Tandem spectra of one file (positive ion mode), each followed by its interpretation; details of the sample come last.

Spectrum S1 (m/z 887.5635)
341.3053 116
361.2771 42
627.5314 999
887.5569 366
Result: Composition C47H84O13P+; not identified further. A better scan would help confirm this. Observed at 6.0 min.

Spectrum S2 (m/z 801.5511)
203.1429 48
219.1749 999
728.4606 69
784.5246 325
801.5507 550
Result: [M+NH4]+ of C48H69N3O6; best candidate, uncertain: Irganox 3114, CC(C)(C)c1cc(Cn2c(=O)n(Cc3cc(C(C)(C)C)c(O)c(C(C)(C)C)c3)c(=O)n(Cc3cc(C(C)(C)C)c(O)c(C(C)(C)C)c3)c2=O)cc(C(C)(C)C)c1O. (p = 0.66). Observed at 5.6 min.
Annotated peaks: 801.5507: C48H73N4O6+ precursor; 784.5246: C48H70N3O6+ (loss of NH3); 728.4606: C44H62N3O6+ (loss of C4H11N); 219.1749: C15H23O+; 203.1429: C14H19O+
Structure candidates for C48H69N3O6 [M+NH4]+, most likely first: Irganox 3114, CC(C)(C)c1cc(Cn2c(=O)n(Cc3cc(C(C)(C)C)c(O)c(C(C)(C)C)c3)c(=O)n(Cc3cc(C(C)(C)C)c(O)c(C(C)(C)C)c3)c2=O)cc(C(C)(C)C)c1O (66%); other (34%)

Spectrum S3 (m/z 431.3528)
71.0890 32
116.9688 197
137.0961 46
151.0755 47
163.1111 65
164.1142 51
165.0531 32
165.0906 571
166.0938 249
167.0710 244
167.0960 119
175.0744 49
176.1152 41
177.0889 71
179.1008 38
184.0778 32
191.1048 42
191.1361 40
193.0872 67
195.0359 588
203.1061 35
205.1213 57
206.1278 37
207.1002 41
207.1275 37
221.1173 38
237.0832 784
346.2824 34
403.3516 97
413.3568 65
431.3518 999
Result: Tentative composition C28H47O3+. A better scan would help confirm this. Observed at 5.4 min.

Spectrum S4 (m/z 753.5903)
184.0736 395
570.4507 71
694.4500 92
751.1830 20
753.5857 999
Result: Formula candidates: C43H82N2O6P+ 0.15. Observed at 5.6 min.

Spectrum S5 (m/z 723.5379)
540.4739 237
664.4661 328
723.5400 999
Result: Tentatively the lipid SM 34:2;O2 (C39H77N2O6P, [M+Na]+). (p = 0.55). Observed at 5.2 min.
Annotated peaks: 723.5400: C39H77N2NaO6P+ precursor; 664.4661: C36H68NNaO6P+ (loss of C3H9N); 540.4739: C34H63NNaO2+

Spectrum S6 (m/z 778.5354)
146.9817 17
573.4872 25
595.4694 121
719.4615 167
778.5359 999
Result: Tentative composition C42H78NNaO8P+. (p = 0.51). Observed at 5.7 min.
Annotated peaks: 778.5359: C42H78NNaO8P+ precursor; 719.4615: C39H69NaO8P+ (loss of C3H9N); 146.9817: C2H5NaO4P+

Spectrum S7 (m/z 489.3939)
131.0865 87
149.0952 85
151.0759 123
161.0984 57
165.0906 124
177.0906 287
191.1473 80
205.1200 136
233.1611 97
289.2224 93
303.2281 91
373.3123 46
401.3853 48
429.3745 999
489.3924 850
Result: Tentative composition C31H53O4+. A better scan would help confirm this. (p = 0.85). Observed at 5.7 min.
Annotated peaks: 489.3924: C31H53O4+ precursor; 429.3745: C29H49O2+ (loss of C2H4O2); 373.3123: C25H41O2+; 177.0906: C11H13O2+; 165.0906: C10H13O2+; 151.0759: C9H11O2+; 131.0865: C10H11+

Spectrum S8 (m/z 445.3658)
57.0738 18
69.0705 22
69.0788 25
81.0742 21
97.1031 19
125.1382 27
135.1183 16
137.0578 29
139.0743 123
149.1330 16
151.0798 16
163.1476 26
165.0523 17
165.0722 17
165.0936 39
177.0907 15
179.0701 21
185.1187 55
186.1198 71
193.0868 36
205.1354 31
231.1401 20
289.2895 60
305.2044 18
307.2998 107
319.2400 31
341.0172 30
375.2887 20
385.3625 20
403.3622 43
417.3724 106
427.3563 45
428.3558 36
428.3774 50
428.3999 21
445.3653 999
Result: Tentative composition C29H49O3+. A better scan would help confirm this. Observed at 5.6 min.

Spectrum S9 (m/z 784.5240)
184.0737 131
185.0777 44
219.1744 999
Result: [M+H]+ of C48H69N3O6; best candidate, uncertain: Irganox 3114, CC(C)(C)c1cc(Cn2c(=O)n(Cc3cc(C(C)(C)C)c(O)c(C(C)(C)C)c3)c(=O)n(Cc3cc(C(C)(C)C)c(O)c(C(C)(C)C)c3)c2=O)cc(C(C)(C)C)c1O. Class: Benzene and substituted derivatives. (p = 0.60). Observed at 5.7 min.
Annotated peaks: 219.1744: C15H23O+; 184.0737: C9H12O4+•
Structure candidates for C48H69N3O6 [M+H]+, most likely first: Irganox 3114, CC(C)(C)c1cc(Cn2c(=O)n(Cc3cc(C(C)(C)C)c(O)c(C(C)(C)C)c3)c(=O)n(Cc3cc(C(C)(C)C)c(O)c(C(C)(C)C)c3)c2=O)cc(C(C)(C)C)c1O (60%); CC(C)(C)c1cc(Cn2c(=O)n(Cc3cc(C(C)(C)C)c(O)c(C(C)(C)C)c3)c(=O)n(Cc3ccc(C(C)(C)C)c(O)c3C(C)(C)C)c2=O)cc(C(C)(C)C)c1O (3%); other (37%)

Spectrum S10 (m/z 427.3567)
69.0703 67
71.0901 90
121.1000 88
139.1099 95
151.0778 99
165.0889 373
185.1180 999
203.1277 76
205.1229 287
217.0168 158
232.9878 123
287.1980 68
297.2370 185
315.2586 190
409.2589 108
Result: Tentative composition C29H47O2+. This ion alone may not settle the call. Observed at 5.6 min.

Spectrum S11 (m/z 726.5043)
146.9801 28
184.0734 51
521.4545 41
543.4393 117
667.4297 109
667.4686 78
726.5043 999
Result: Likely the lipid PC 30:1 (C38H74NO8P, [M+Na]+). A better scan would help confirm this. (p = 0.87). Observed at 5.4 min.
Annotated peaks: 726.5043: C38H74NNaO8P+ precursor; 667.4297: C35H65NaO8P+ (loss of C3H9N)

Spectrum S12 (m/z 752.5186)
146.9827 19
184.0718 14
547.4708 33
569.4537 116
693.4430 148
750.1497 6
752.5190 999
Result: Composition C40H76NNaO8P+; not identified further. (p = 0.99). Observed at 5.6 min.
Annotated peaks: 752.5190: C40H76NNaO8P+ precursor; 146.9827: C2H5NaO4P+

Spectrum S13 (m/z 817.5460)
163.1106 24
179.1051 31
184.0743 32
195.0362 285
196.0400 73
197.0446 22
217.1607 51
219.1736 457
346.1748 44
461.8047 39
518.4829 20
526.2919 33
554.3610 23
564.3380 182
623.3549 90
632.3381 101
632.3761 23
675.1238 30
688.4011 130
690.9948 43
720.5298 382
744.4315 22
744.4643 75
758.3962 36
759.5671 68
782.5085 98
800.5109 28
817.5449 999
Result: Tentative composition C48H73N4O7+. A better scan would help confirm this. (p = 0.73). Observed at 5.3 min.
Annotated peaks: 817.5449: C48H73N4O7+ precursor; 782.5085: C48H68N3O6+ (loss of H2O + NH3); 720.5298: C44H70N3O5+ (loss of C4H3NO2); 623.3549: C35H49N3O7+•; 526.2919: C29H40N3O6+; 346.1748: C18H24N3O4+; 219.1736: C15H23O+

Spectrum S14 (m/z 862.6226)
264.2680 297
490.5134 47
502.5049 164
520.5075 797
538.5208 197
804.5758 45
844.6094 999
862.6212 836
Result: Tentatively the lipid Hex2Cer 34:1;O2 (C46H87NO13, [M+H]+). (p = 0.66). Observed at 5.9 min.
Annotated peaks: 862.6212: C46H88NO13+ precursor; 538.5208: C34H68NO3+; 520.5075: C34H66NO2+; 264.2680: C18H34N+

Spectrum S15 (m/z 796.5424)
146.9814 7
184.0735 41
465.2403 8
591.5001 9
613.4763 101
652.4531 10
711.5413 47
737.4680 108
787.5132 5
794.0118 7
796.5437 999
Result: Composition C42H80NNaO9P+; not identified further. Observed at 5.5 min.

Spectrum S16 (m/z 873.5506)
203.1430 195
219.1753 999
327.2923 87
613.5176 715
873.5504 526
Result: Likely formula C46H81O13P ([M+H]+, ion C46H82O13P+). Class: Glycerophospholipids. A better scan would help confirm this. (p = 0.85). Observed at 5.6 min.
Annotated peaks: 873.5504: C46H82O13P+ precursor; 613.5176: C40H69O4+; 219.1753: C15H23O+; 203.1430: C14H19O+

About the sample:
Study organism: Homo sapiens/Rattus norvegicus
Study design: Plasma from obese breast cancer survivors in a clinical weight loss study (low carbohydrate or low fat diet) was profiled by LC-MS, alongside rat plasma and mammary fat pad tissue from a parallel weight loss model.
Method: QTOF positive mode
Title: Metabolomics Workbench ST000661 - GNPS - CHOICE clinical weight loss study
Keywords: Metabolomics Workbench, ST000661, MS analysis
